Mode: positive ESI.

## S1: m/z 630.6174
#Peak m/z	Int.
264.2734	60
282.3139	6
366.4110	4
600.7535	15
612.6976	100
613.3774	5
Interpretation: Composition C42H80NO2+; not identified further. A better scan would help confirm this. Much of the strong signal is not assigned to this ion. Observed at 61.1 min.

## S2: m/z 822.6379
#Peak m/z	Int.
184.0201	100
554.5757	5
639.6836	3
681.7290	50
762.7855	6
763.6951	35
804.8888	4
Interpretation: Tentative composition C48H89NO7P+. A better scan would help confirm this. Much of the strong signal is not assigned to this ion. Observed at 60.9 min.

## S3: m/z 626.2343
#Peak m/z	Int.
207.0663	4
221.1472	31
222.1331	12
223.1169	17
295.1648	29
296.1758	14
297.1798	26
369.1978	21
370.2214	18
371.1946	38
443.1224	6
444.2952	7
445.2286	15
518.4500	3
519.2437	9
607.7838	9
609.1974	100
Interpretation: Likely siloxane background ion. A better scan would help confirm this. Confidence 0.93. Observed at 61.2 min.

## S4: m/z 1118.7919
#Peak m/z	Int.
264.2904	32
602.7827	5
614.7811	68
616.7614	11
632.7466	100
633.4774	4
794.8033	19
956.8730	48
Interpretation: Composition C60H112NO17+; not identified further. A better scan would help confirm this. Much of the strong signal is not assigned to this ion. Observed at 61.5 min.

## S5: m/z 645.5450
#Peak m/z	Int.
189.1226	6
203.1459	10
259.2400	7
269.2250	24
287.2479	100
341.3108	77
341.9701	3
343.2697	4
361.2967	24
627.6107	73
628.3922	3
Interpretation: Tentative composition C41H73O5+. A better scan would help confirm this. Much of the strong signal is not assigned to this ion. Observed at 61.4 min.

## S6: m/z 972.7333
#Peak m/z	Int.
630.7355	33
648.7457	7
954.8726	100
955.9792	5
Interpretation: Composition C54H102NO13+; not identified further. A better scan would help confirm this. Much of the strong signal is not assigned to this ion. Observed at 60.8 min.

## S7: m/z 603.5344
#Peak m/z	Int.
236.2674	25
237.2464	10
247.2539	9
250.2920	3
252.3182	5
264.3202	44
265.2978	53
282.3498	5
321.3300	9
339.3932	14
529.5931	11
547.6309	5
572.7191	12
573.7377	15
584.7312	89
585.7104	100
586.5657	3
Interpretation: Tentative composition C39H71O4+. Much of the strong signal is not assigned to this ion. Observed at 61.5 min.

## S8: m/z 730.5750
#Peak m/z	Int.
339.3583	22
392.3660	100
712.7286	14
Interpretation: Tentative composition C41H81NO7P+. Class: Glycerophospholipids. Confidence 0.86. Observed at 61.4 min.

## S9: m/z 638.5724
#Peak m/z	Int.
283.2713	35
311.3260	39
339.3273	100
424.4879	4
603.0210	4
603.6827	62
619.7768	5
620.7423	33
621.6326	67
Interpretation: Tentative composition C39H76NO5+. A better scan would help confirm this. Observed at 61.3 min.

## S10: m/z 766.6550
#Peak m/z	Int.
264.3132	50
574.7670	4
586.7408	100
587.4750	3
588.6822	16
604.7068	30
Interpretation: Composition C46H88NO7+; not identified further. A better scan would help confirm this. Much of the strong signal is not assigned to this ion. Observed at 61.1 min.

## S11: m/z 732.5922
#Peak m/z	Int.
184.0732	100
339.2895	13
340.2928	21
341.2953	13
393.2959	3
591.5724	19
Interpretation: Tentative composition C41H83NO7P+. Class: Glycerophospholipids. Confidence 0.81. Observed at 61.2 min.
Peaks: m/z 184.0732 C5H15NO4P+; m/z 339.2895 C21H39O3+; m/z 591.5724 C39H75O3+

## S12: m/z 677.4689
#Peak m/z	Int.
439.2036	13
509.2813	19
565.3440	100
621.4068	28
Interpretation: Tentative composition C43H66O4P+. Confidence 0.52. Observed at 61.2 min.
Peaks: m/z 439.2036 C26H32O4P+; m/z 509.2813 C31H42O4P+; m/z 565.3440 C35H50O4P+; m/z 621.4068 C39H58O4P+

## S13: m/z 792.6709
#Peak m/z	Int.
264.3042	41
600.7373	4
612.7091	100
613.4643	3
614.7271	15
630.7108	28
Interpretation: Composition C48H90NO7+; not identified further. A better scan would help confirm this. Much of the strong signal is not assigned to this ion. Observed at 61.0 min.

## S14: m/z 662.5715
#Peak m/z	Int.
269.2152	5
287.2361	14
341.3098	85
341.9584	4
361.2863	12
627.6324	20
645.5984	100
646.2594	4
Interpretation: Tentative composition C41H76NO5+. Much of the strong signal is not assigned to this ion. Observed at 61.4 min.

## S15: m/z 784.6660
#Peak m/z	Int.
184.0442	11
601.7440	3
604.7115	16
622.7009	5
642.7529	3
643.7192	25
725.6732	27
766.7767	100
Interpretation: Tentative composition C46H90NO8+. A better scan would help confirm this. Much of the strong signal is not assigned to this ion. Observed at 61.0 min.

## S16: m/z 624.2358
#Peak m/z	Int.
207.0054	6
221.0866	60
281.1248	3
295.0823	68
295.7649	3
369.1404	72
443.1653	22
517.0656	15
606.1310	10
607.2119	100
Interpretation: Likely siloxane background ion. A better scan would help confirm this. Confidence 0.93. Observed at 61.1 min.

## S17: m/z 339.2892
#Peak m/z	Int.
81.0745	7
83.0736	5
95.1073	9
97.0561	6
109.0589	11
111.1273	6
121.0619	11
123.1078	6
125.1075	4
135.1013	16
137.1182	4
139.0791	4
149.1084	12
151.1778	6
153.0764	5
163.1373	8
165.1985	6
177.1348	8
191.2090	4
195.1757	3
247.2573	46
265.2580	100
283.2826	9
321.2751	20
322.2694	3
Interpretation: Tentative composition C21H39O3+. Observed at 61.1 min.

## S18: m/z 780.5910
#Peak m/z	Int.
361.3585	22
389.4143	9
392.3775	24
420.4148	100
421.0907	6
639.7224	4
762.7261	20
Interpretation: Composition C45H83NO7P+; not identified further. A better scan would help confirm this. Much of the strong signal is not assigned to this ion. Observed at 61.4 min.

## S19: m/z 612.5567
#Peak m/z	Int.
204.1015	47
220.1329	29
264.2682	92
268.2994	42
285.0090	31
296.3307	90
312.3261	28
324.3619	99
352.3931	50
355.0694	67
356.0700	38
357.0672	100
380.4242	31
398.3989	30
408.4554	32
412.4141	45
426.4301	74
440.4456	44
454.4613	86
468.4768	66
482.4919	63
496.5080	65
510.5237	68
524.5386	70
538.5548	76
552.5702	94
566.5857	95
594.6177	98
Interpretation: Composition C37H74NO5+; not identified further. Confidence 0.93. Observed at 60.9 min.
Peaks: m/z 220.1329 C13H18NO2+; m/z 264.2682 C18H34N+; m/z 268.2994 C18H38N+; m/z 296.3307 C20H42N+; m/z 312.3261 C20H42NO+; m/z 324.3619 C22H46N+; m/z 352.3931 C24H50N+; m/z 380.4242 C26H54N+; m/z 398.3989 C25H52NO2+; m/z 408.4554 C28H58N+; m/z 412.4141 C26H54NO2+; m/z 426.4301 C27H56NO2+; m/z 440.4456 C28H58NO2+; m/z 454.4613 C29H60NO2+; m/z 468.4768 C30H62NO2+; m/z 482.4919 C31H64NO2+; m/z 496.5080 C32H66NO2+; m/z 510.5237 C33H68NO2+; m/z 524.5386 C34H70NO2+; m/z 538.5548 C35H72NO2+

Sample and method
Species: Homo sapiens
Instrument: LTQ Orbitrap Velos
Preparation in this study: MPLEx chloroform/methanol extraction of cells, lipid (organic) phase dried; LC-MS/MS lipidomics in positive mode on a C18 HSS T3 column, LTQ Orbitrap Velos.
Sample: treatment: icMERS-CoV infection; method: lipidomics LC-MS/MS, HSST3 column, positive mode; material: primary lung fibroblasts; time: 48 h
Data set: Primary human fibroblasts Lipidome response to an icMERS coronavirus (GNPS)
